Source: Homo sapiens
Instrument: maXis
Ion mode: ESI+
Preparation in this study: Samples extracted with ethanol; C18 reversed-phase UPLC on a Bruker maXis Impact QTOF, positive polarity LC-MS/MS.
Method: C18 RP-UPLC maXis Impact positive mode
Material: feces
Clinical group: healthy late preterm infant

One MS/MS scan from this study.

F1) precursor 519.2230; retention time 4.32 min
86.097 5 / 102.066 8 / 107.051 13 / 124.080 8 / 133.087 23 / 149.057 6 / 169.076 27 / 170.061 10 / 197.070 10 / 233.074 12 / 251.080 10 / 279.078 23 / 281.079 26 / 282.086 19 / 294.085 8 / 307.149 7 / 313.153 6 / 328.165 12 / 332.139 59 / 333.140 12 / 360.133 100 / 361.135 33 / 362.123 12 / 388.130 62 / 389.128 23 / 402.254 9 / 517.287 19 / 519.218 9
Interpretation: Fragments with one fitting formula: 86.097 C5H12N+. No confident formula. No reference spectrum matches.
